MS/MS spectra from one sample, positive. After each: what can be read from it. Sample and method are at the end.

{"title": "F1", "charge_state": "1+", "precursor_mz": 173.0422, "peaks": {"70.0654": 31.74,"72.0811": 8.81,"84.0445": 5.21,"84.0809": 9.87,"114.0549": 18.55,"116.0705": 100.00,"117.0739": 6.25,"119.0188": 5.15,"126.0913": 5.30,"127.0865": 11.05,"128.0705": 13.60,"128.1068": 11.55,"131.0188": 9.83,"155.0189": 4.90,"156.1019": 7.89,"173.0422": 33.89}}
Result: Unknown. Observed at 18 s.

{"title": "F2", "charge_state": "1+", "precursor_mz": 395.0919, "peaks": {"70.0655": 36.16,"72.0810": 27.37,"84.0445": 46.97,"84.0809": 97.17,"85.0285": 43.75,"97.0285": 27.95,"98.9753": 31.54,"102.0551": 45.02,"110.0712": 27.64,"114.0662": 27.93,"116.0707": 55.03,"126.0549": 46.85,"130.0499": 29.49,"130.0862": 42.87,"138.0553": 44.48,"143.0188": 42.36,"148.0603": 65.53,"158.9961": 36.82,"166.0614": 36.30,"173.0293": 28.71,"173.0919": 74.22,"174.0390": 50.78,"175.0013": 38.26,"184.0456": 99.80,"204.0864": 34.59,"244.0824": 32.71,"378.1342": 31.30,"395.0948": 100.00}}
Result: By mass alone: 173.0919 C7H13N2O3+, 138.0553 C7H8NO2+, 130.0499 C5H8NO3+, 116.0707 C5H10NO2+, 114.0662 C4H8N3O+, 110.0712 C5H8N3+, 102.0551 C4H8NO2+, 97.0285 C5H5O2+, 85.0285 C4H5O2+, 84.0809 C5H10N+, 84.0445 C4H6NO+, 72.0810 C4H10N+, 70.0655 C4H8N+. Candidate ion formulas, none certain: C17H19N2O7S+ 0.11. Observed at 18 s.

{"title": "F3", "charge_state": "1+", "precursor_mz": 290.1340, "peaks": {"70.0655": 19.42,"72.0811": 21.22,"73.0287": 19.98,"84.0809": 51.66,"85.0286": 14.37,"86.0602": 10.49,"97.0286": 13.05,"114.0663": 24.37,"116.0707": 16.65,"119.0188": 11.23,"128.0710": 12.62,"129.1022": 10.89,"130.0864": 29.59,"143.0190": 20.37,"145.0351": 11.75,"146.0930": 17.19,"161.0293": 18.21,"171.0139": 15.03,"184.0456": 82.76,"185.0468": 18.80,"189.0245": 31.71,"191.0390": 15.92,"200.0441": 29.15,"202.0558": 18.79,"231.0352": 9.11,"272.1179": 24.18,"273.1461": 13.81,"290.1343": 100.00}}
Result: Ion formula probably C11H20N3O6+. This scan alone may not settle the call. Observed at 19 s.

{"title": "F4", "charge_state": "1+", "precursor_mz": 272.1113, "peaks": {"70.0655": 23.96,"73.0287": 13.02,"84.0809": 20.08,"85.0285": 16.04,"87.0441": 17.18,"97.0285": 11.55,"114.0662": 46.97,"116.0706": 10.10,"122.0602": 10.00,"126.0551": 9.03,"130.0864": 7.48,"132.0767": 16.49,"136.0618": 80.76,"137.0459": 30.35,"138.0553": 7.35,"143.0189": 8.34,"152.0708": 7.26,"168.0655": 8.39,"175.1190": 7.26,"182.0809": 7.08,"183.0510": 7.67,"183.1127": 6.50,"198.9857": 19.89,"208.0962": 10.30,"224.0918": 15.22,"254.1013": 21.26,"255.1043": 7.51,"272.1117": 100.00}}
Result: Ion formula probably C10H19NNaO6+. This ion alone may not settle the call. Observed at 20 s.

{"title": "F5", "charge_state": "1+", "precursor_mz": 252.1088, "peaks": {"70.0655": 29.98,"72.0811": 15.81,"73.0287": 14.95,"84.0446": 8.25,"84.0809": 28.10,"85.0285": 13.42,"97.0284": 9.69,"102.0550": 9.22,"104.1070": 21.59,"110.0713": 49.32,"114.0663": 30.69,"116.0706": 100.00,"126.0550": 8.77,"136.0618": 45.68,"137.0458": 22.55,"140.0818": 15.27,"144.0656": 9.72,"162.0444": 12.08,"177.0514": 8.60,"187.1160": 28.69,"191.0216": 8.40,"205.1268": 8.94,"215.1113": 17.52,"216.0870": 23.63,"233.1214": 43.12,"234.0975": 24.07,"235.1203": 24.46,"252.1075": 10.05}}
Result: Ion formula probably C10H14N5O3+. Confidence 0.66. Observed at 20 s.
Peaks:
  252.1075: C10H14N5O3+ precursor
  234.0975: C10H12N5O2+ loss of H2O
  216.0870: C10H10N5O+ loss of 2 H2O
  144.0656: C6H10NO3+
  140.0818: C6H10N3O+
  137.0458: C5H5N4O+
  136.0618: C5H6N5+
  126.0550: C6H8NO2+
  116.0706: C5H10NO2+
  114.0663: C4H8N3O+
  110.0713: C5H8N3+
  102.0550: C4H8NO2+
  97.0284: C5H5O2+
  85.0285: C4H5O2+
  84.0809: C5H10N+
  84.0446: C4H6NO+
  73.0287: C3H5O2+
  72.0811: C4H10N+
  70.0655: C4H8N+
Possible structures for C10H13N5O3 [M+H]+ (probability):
  cordycepin, Nc1ncnc2c1ncn2C1OC(CO)CC1O: 10%
  NC1CC(n2cnc3c(=O)[nH]cnc32)OC1CO: 3%
  not listed: 87%

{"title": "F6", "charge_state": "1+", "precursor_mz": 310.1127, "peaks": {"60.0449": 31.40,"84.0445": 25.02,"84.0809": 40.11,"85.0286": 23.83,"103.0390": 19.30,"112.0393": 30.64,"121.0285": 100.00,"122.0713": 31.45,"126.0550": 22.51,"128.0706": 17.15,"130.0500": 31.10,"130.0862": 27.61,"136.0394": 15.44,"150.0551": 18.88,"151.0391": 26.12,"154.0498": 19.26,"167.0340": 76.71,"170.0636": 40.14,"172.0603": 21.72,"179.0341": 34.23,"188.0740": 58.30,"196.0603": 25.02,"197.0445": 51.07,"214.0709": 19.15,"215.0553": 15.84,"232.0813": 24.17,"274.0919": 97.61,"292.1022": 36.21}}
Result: Likely formula C11H19NO9 ([M+H]+, ion C11H20NO9+). This scan alone may not settle the call. Confidence 0.89. Observed at 20 s.
Peaks:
  292.1022: C11H18NO8+ loss of H2O
  274.0919: C11H16NO7+ loss of 2 H2O
  232.0813: C9H14NO6+ loss of C2H6O3
  215.0553: C9H11O6+ loss of C2H9NO3
  214.0709: C9H12NO5+ loss of C2H8O4
  197.0445: C9H9O5+
  196.0603: C9H10NO4+
  179.0341: C9H7O4+
  172.0603: C7H10NO4+
  167.0340: C8H7O4+
  154.0498: C7H8NO3+
  151.0391: C8H7O3+
  150.0551: C8H8NO2+
  136.0394: C7H6NO2+
  130.0862: C6H12NO2+
  130.0500: C5H8NO3+
  128.0706: C6H10NO2+
  126.0550: C6H8NO2+
  121.0285: C7H5O2+
  112.0393: C5H6NO2+
  103.0390: C4H7O3+
  85.0286: C4H5O2+
  84.0809: C5H10N+
  84.0445: C4H6NO+
  60.0449: C2H6NO+
Possible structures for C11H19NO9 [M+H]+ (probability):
  Aceneuramic acid, CC(=O)NC(C(O)CC(=O)C(=O)O)C(O)C(O)C(O)CO: 30%
  N-acetylneuraminate, CC(=O)NC1C(O)CC(O)(C(=O)O)OC1C(O)C(O)CO: 16%
  CC(=O)NC1C(C(=O)O)OC(C(O)C(O)CO)C(O)C1O: 4%
  CC(=O)NC1C(O)CC(O)(C(=O)O)OC(C(O)CO)C1O: 4%
  CC(=O)NC1C(O)CC(O)(C(=O)O)OC(CO)C(O)C1O: 3%
  not listed: 43%

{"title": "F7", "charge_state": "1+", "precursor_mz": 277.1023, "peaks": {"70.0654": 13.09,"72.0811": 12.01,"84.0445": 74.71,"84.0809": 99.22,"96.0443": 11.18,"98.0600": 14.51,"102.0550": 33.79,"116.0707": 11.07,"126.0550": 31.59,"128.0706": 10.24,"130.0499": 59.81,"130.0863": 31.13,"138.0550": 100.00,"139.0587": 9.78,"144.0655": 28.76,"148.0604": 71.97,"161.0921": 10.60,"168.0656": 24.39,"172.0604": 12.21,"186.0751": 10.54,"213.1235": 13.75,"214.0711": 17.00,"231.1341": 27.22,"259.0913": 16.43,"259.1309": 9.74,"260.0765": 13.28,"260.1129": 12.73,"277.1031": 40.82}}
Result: [M+H]+ of C10H16N2O7; a weak lead is .gamma.-Glutamyl-L-glutamic Acid, NC(CCC(=O)NC(CCC(=O)O)C(=O)O)C(=O)O or something close to it. Class: Carboxylic acids and derivatives. Confidence 0.69. Observed at 20 s.
Peaks:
  277.1031: C10H17N2O7+ precursor
  260.0765: C10H14NO7+ loss of NH3
  259.0913: C10H15N2O6+ loss of H2O
  214.0711: C9H12NO5+ loss of CH5NO2
  186.0751: C8H12NO4+ loss of C2H5NO3
  172.0604: C7H10NO4+
  168.0656: C8H10NO3+
  161.0921: C6H13N2O3+
  148.0604: C5H10NO4+
  144.0655: C6H10NO3+
  138.0550: C7H8NO2+
  130.0863: C6H12NO2+
  130.0499: C5H8NO3+
  128.0706: C6H10NO2+
  126.0550: C6H8NO2+
  116.0707: C5H10NO2+
  102.0550: C4H8NO2+
  98.0600: C5H8NO+
  96.0443: C5H6NO+
  84.0809: C5H10N+
  84.0445: C4H6NO+
  72.0811: C4H10N+
  70.0654: C4H8N+
Possible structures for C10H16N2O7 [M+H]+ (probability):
  .gamma.-Glutamyl-L-glutamic Acid, NC(CCC(=O)NC(CCC(=O)O)C(=O)O)C(=O)O: 36%
  Glu-glu, NC(CCC(=O)O)C(=O)NC(CCC(=O)O)C(=O)O: 6%
  2-[(4-amino-1-carboxy-4-oxobutyl)amino]pentanedioic acid, NC(=O)CCC(NC(CCC(=O)O)C(=O)O)C(=O)O: 4%
  not listed: 54%

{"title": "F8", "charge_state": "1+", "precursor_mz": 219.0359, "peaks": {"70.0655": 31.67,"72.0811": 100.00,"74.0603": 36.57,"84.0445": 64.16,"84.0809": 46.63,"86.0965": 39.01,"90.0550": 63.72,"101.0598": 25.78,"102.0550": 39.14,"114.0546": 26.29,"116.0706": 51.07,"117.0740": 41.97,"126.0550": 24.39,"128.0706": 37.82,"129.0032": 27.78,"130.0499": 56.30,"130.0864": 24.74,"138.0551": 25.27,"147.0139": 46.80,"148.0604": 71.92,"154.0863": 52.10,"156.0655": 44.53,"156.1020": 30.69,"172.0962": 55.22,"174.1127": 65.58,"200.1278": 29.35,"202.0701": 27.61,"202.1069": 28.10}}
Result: By mass alone: 138.0551 C7H8NO2+, 126.0550 C6H8NO2+, 84.0445 C4H6NO+. Observed at 21 s.

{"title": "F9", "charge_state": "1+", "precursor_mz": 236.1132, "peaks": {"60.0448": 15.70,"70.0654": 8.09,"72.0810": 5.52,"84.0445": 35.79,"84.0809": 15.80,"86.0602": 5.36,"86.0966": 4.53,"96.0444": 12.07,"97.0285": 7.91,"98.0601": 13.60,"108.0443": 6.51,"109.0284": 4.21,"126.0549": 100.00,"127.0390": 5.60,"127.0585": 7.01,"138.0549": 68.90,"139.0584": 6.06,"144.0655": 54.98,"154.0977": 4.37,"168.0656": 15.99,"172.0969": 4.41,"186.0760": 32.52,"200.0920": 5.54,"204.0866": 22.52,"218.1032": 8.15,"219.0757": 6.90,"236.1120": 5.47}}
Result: Likely Methyl 2-acetamido-2-deoxy-glucopyranoside, COC1OC(CO)C(O)C(O)C1NC(C)=O or a close isomer (C9H17NO6, [M+H]+). Class: Organooxygen compounds. Confidence 0.82. Observed at 21 s.
Peaks:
  236.1120: C9H18NO6+ precursor
  218.1032: C9H16NO5+ loss of H2O
  204.0866: C8H14NO5+ loss of CH4O
  200.0920: C9H14NO4+ loss of 2 H2O
  186.0760: C8H12NO4+ loss of CH6O2
  172.0969: C8H14NO3+ loss of CH2O2 + H2O
  168.0656: C8H10NO3+ loss of CH8O3
  144.0655: C6H10NO3+ loss of C3H8O3
  138.0549: C7H8NO2+ loss of C2H10O4
  127.0390: C6H7O3+
  126.0549: C6H8NO2+
  109.0284: C6H5O2+
  108.0443: C6H6NO+
  98.0601: C5H8NO+
  97.0285: C5H5O2+
  96.0444: C5H6NO+
  86.0966: C5H12N+
  86.0602: C4H8NO+
  84.0809: C5H10N+
  84.0445: C4H6NO+
  72.0810: C4H10N+
  70.0654: C4H8N+
  60.0448: C2H6NO+
Possible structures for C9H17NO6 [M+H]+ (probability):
  Methyl 2-acetamido-2-deoxy-glucopyranoside, COC1OC(CO)C(O)C(O)C1NC(C)=O: 29%
  COC1OC(CO)C(O)C(NC(C)=O)C1O: 4%
  COC1OC(C(O)CO)C(O)C1NC(C)=O: 3%
  not listed: 64%

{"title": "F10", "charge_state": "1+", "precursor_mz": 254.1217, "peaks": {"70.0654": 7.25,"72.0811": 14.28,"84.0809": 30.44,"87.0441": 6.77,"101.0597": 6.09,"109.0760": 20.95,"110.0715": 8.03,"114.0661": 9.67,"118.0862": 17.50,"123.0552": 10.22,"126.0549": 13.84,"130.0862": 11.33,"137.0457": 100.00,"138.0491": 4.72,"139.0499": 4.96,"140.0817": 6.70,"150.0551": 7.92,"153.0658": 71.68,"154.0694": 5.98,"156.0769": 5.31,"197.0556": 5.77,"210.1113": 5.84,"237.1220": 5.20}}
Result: By mass alone: 140.0817 C6H10N3O+, 118.0862 C5H12NO2+, 114.0661 C4H8N3O+, 101.0597 C5H9O2+, 87.0441 C4H7O2+, 84.0809 C5H10N+, 72.0811 C4H10N+, 70.0654 C4H8N+. Observed at 21 s.

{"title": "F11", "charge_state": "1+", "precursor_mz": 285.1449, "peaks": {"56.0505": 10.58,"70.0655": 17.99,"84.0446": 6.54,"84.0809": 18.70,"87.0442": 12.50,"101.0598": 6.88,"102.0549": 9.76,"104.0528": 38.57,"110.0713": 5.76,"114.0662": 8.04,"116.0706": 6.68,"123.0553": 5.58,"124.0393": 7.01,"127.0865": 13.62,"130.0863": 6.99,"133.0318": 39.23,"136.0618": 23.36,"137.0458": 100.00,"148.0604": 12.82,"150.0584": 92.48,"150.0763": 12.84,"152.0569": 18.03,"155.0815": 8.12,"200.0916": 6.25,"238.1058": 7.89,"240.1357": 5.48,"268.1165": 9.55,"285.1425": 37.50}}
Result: Ion formula probably C13H21N2O5+. This scan alone may not settle the call. Observed at 22 s.

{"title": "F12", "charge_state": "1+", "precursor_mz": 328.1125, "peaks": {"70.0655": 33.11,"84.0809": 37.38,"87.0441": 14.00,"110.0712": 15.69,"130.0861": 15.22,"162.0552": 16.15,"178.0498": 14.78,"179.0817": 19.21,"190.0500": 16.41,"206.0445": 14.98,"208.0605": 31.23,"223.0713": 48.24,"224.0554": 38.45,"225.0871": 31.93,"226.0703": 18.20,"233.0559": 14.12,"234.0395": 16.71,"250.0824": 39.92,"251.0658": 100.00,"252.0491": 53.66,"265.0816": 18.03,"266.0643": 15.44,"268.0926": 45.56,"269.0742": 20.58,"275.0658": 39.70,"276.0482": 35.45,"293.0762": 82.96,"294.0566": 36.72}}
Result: Likely metal adduct ion. Confidence 0.56. Observed at 22 s.

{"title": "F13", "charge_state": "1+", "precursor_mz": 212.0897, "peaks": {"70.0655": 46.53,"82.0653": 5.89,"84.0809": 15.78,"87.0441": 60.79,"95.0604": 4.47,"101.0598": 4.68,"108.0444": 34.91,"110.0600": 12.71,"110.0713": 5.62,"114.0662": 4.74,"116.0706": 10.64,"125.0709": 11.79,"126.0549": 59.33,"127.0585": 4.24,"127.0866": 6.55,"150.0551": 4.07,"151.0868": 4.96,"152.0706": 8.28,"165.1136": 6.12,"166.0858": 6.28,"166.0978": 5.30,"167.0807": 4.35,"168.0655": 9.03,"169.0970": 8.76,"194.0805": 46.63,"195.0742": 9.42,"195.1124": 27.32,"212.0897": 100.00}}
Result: Likely formula C8H15NO4 ([M+Na]+, ion C8H15NNaO4+). This ion alone may not settle the call. Confidence 0.79. Observed at 23 s.
Peaks:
  212.0897: C8H15NNaO4+ precursor
  152.0706: C8H10NO2+ loss of H5NaO2
  126.0549: C6H8NO2+ loss of C2H7NaO2
  116.0706: C5H10NO2+ loss of C3H5NaO2
  110.0600: C6H8NO+
  108.0444: C6H6NO+
  101.0598: C5H9O2+
  87.0441: C4H7O2+
  84.0809: C5H10N+
  82.0653: C5H8N+
  70.0655: C4H8N+

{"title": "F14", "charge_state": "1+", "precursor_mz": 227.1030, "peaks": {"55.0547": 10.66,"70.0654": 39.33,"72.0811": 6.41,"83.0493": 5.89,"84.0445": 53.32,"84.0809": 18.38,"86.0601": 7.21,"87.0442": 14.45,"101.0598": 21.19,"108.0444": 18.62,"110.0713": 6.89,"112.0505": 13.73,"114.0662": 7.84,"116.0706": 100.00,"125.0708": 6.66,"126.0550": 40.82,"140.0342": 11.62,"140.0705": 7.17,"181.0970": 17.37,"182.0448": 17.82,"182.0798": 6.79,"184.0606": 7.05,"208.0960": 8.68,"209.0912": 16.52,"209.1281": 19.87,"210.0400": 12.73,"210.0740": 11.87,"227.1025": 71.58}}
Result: Likely formula C10H14N2O4 ([M+H]+, ion C10H15N2O4+). Confidence 0.80. Observed at 23 s.
Peaks:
  227.1025: C10H15N2O4+ precursor
  209.0912: C10H13N2O3+ loss of H2O
  184.0606: C8H10NO4+ loss of C2H5N
  182.0448: C8H8NO4+ loss of C2H7N
  181.0970: C9H13N2O2+ loss of CH2O2
  140.0705: C7H10NO2+ loss of C3H5NO2
  140.0342: C6H6NO3+ loss of C4H9NO
  126.0550: C6H8NO2+
  125.0708: C6H9N2O+
  116.0706: C5H10NO2+
  108.0444: C6H6NO+
  101.0598: C5H9O2+
  87.0442: C4H7O2+
  86.0601: C4H8NO+
  84.0809: C5H10N+
  84.0445: C4H6NO+
  83.0493: C5H7O+
  72.0811: C4H10N+
  70.0654: C4H8N+
  55.0547: C4H7+

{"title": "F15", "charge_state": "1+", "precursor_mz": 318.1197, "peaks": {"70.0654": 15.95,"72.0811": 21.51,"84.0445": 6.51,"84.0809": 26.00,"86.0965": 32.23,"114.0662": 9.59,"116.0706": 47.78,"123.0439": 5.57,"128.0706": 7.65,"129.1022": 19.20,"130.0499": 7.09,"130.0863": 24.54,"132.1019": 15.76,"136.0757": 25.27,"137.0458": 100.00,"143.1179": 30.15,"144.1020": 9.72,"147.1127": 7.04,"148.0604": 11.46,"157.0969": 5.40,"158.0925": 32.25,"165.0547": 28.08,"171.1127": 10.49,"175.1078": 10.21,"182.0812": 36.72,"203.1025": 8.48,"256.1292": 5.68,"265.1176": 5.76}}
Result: By mass alone: 147.1127 C6H15N2O2+, 144.1020 C7H14NO2+, 130.0863 C6H12NO2+, 130.0499 C5H8NO3+, 116.0706 C5H10NO2+, 114.0662 C4H8N3O+, 86.0965 C5H12N+, 84.0809 C5H10N+, 84.0445 C4H6NO+, 72.0811 C4H10N+, 70.0654 C4H8N+. Candidate ion formulas, none certain: C14H16N5O4+ 0.45. Observed at 23 s.

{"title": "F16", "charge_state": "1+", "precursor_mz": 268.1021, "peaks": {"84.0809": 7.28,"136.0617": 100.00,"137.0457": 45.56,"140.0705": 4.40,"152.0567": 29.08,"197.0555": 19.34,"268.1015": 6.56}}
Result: [M+H]+ of C10H13N5O4, probably Adenosine, Nc1ncnc2c1ncn2C1OC(CO)C(O)C1O. Confidence 0.72. Observed at 24 s.
Peaks:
  268.1015: C10H14N5O4+ precursor
  197.0555: C8H9N2O4+ loss of C2H5N3
  152.0567: C5H6N5O+
  140.0705: C7H10NO2+
  137.0457: C5H5N4O+
  136.0617: C5H6N5+ protonated adenine
  84.0809: C5H10N+
Possible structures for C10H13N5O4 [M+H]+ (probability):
  Adenosine, Nc1ncnc2c1ncn2C1OC(CO)C(O)C1O: 72%
  not listed: 28%

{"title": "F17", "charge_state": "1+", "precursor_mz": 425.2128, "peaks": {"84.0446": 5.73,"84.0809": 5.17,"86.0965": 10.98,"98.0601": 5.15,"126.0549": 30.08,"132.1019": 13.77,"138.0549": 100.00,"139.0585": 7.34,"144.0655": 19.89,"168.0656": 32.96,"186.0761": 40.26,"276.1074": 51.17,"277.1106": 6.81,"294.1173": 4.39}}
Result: By mass alone: 144.0655 C6H10NO3+, 98.0601 C5H8NO+, 86.0965 C5H12N+, 84.0809 C5H10N+, 84.0446 C4H6NO+. Observed at 25 s.

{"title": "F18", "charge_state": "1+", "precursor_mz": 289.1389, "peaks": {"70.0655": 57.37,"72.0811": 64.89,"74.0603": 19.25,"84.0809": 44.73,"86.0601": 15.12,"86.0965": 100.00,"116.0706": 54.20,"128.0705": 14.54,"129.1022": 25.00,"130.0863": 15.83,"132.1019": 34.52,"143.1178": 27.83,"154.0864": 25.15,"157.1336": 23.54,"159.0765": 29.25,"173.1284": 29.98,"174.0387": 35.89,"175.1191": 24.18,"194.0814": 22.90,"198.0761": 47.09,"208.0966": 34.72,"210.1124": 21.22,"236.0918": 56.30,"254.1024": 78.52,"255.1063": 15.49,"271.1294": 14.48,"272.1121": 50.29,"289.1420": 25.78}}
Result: Ion formula probably C12H21N2O6+. This scan alone may not settle the call. Confidence 0.86. Observed at 25 s.
Peaks:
  289.1420: C12H21N2O6+ precursor
  272.1121: C12H18NO6+ loss of NH3
  271.1294: C12H19N2O5+ loss of H2O
  254.1024: C12H16NO5+ loss of H2O + NH3
  236.0918: C12H14NO4+ loss of 2 H2O + NH3
  210.1124: C11H16NO3+ loss of CH5NO3
  208.0966: C11H14NO3+ loss of CH7NO3
  198.0761: C9H12NO4+ loss of C3H9NO2
  194.0814: C10H12NO3+ loss of C2H9NO3
  173.1284: C8H17N2O2+
  159.0765: C6H11N2O3+
  157.1336: C8H17N2O+
  154.0864: C8H12NO2+
  143.1178: C7H15N2O+
  132.1019: C6H14NO2+
  130.0863: C6H12NO2+
  129.1022: C6H13N2O+
  128.0705: C6H10NO2+
  116.0706: C5H10NO2+
  86.0965: C5H12N+
  86.0601: C4H8NO+
  84.0809: C5H10N+
  74.0603: C3H8NO+
  72.0811: C4H10N+
  70.0655: C4H8N+

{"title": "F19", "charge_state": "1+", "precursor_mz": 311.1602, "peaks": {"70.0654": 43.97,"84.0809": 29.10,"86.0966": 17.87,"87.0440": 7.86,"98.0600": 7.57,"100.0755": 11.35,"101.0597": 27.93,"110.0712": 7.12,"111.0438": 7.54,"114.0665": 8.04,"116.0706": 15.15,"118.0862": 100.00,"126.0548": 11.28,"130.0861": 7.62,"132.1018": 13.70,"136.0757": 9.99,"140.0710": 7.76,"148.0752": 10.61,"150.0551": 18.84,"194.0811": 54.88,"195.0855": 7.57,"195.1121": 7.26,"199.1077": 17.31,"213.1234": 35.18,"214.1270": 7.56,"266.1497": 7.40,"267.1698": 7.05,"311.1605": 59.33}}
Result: Ion formula probably C15H23N2O5+. This ion alone may not settle the call. Confidence 0.65. Observed at 25 s.
Peaks:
  311.1605: C15H23N2O5+ precursor
  267.1698: C14H23N2O3+ loss of CO2
  213.1234: C10H17N2O3+ loss of C5H6O2
  199.1077: C9H15N2O3+
  195.1121: C10H15N2O2+
  194.0811: C10H12NO3+
  150.0551: C8H8NO2+
  148.0752: C9H10NO+
  140.0710: C7H10NO2+
  136.0757: C8H10NO+
  132.1018: C6H14NO2+
  130.0861: C6H12NO2+
  126.0548: C6H8NO2+
  118.0862: C5H12NO2+
  116.0706: C5H10NO2+
  111.0438: C6H7O2+
  101.0597: C5H9O2+
  100.0755: C5H10NO+
  98.0600: C5H8NO+
  87.0440: C4H7O2+
  86.0966: C5H12N+
  84.0809: C5H10N+
  70.0654: C4H8N+

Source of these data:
Organism or sample type: Mus musculus
Instrument: Q Exactive
Study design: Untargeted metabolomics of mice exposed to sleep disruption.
Preparation in this study: C18 reversed-phase UHPLC with Thermo Q Exactive, positive polarity LC-MS/MS.
Treatment: sleep disruption (group not specified)
Method: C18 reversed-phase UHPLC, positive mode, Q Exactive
Strain: C57BL/6N
Dataset: ONR MouseStudy
